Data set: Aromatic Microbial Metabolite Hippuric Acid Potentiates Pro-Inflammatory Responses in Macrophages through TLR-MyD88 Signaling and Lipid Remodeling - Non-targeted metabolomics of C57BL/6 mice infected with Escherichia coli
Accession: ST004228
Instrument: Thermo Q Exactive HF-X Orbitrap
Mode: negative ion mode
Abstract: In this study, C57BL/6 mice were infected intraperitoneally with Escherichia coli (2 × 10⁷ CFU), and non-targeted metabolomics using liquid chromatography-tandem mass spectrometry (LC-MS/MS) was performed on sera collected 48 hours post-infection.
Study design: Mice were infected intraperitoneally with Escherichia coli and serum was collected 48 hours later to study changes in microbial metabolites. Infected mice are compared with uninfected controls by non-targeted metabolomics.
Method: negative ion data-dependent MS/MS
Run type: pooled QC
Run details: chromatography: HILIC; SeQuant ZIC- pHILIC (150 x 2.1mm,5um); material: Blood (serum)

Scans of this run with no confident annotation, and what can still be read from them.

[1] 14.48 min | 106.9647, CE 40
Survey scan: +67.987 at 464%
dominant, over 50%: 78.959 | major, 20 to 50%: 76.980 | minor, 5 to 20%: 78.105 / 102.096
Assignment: Likely inorganic or metal-containing ion. (p = 0.65)

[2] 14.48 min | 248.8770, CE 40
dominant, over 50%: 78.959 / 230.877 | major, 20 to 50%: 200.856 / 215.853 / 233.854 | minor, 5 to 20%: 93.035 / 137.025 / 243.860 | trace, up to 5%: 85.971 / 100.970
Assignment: Likely inorganic or metal-containing ion. (p = 0.80) The spectrum may be mixed.

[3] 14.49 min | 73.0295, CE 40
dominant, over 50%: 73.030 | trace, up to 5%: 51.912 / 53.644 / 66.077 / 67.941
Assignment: Best ion formula, uncertain: C3H5O2-.

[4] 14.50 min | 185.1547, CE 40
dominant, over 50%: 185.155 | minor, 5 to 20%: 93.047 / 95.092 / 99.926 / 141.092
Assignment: Likely formula C11H22O2 ([M-H]-, ion C11H21O2-).

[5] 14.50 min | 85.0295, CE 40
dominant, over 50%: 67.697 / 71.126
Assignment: Ion formula C4H5O2-; adduct and structure open. Possibly formed in the source. Much of the strong signal is not assigned to this ion. The spectrum may be mixed.

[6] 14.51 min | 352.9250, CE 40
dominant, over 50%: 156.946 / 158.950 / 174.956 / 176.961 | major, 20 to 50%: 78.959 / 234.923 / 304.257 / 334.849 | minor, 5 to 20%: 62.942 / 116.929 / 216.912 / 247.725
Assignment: Likely inorganic or metal-containing ion. (p = 0.80)

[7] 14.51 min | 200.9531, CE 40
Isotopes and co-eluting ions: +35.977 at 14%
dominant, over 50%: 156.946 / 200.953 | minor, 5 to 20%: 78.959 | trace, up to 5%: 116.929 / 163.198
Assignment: Likely inorganic or metal-containing ion. (p = 0.65)

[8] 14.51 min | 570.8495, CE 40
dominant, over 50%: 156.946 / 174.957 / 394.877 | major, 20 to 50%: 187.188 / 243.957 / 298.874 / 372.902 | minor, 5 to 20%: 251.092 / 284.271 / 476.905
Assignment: Likely inorganic or metal-containing ion. (p = 0.80)

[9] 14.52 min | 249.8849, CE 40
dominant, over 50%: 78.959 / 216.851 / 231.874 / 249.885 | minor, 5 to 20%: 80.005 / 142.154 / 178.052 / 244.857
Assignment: Likely inorganic or metal-containing ion. (p = 0.80)

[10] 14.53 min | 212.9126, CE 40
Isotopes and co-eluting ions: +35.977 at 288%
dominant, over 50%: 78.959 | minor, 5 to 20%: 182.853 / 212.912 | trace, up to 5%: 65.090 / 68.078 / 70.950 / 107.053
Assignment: Likely inorganic or metal-containing ion. (p = 0.65)

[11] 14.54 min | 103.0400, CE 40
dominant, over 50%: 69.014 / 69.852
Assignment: Best ion formula, uncertain: C4H7O3-. This scan alone may not settle the call. Much of the strong signal is not assigned to this ion.

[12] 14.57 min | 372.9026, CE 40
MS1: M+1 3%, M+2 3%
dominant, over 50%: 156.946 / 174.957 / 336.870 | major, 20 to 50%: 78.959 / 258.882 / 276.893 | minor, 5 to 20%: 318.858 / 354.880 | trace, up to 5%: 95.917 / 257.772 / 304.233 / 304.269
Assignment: Likely inorganic or metal-containing ion. (p = 0.80)

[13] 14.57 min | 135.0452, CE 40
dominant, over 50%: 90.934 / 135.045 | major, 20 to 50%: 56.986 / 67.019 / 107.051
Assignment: Ion formula C8H7O2-; adduct and structure open. (p = 1.00) The spectrum may be mixed.

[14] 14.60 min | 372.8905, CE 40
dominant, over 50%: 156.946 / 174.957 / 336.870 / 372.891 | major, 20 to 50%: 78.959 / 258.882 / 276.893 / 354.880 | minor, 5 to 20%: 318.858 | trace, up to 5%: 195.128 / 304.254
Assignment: Likely inorganic or metal-containing ion. (p = 0.80) The spectrum may be mixed.

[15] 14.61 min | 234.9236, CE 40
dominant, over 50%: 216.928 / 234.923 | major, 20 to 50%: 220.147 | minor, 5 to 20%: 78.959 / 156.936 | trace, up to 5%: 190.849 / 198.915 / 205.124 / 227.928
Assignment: Likely inorganic or metal-containing ion. (p = 0.80) The spectrum may be mixed.

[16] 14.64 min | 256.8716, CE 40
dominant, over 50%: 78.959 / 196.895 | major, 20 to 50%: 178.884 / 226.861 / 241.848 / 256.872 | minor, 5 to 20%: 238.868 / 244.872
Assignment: Likely inorganic or metal-containing ion. (p = 0.80)

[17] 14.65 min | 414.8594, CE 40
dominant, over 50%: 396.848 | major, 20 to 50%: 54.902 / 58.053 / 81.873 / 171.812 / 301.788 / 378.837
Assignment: Likely inorganic or metal-containing ion. (p = 0.65)

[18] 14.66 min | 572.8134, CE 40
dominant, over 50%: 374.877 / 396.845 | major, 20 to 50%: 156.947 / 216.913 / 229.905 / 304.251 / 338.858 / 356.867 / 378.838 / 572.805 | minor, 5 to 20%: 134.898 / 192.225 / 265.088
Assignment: Likely inorganic or metal-containing ion. (p = 0.80)

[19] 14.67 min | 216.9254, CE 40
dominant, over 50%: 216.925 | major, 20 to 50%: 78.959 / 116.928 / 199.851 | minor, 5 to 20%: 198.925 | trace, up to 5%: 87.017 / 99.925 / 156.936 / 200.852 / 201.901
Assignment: Likely inorganic or metal-containing ion. (p = 0.80) The spectrum may be mixed.

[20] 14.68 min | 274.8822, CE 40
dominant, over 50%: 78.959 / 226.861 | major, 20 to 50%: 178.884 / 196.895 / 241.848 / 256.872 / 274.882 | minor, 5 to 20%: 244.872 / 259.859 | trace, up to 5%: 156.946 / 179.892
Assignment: Likely inorganic or metal-containing ion. (p = 0.80)

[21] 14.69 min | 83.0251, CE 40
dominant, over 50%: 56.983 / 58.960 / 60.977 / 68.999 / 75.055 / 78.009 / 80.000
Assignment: Best ion formula, uncertain: C3H3N2O-. Much of the strong signal is not assigned to this ion.

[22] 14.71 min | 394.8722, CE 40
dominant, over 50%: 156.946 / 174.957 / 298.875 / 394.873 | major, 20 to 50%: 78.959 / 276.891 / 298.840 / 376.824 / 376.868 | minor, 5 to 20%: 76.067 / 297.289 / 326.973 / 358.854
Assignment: Likely inorganic or metal-containing ion. (p = 0.80) The spectrum may be mixed.

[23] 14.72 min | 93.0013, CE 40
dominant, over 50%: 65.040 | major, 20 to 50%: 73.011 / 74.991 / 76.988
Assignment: Best ion formula, uncertain: C2H5O2S-. Another ion of the same compound would help confirm this. The spectrum may be mixed.

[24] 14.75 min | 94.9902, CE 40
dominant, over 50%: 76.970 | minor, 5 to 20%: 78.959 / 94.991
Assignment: Best ion formula, uncertain: CH4O3P-. Much of the strong signal is not assigned to this ion. The spectrum may be mixed.

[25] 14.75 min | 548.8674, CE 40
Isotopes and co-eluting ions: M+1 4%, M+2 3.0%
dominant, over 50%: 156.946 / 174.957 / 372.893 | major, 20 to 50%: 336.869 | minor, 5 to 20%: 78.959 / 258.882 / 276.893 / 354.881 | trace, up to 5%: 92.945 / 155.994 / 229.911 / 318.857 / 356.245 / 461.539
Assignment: Likely inorganic or metal-containing ion. (p = 0.80)

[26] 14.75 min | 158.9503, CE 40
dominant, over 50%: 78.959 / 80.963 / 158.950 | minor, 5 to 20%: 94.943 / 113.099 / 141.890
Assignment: Likely inorganic or metal-containing ion. (p = 0.80)

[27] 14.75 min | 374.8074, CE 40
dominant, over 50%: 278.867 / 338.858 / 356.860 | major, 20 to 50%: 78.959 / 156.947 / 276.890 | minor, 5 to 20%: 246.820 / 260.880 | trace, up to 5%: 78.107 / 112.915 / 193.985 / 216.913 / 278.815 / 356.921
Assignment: Likely inorganic or metal-containing ion. (p = 0.80) The spectrum may be mixed.

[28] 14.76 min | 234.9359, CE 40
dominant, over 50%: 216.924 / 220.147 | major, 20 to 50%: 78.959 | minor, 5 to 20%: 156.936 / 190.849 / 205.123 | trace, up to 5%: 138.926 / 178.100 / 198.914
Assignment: Likely inorganic or metal-containing ion. (p = 0.80) The spectrum may be mixed.

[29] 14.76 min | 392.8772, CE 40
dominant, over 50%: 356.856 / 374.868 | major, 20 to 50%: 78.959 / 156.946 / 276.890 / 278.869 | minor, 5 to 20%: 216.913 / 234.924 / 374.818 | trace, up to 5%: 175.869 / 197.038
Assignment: Likely inorganic or metal-containing ion. (p = 0.80)
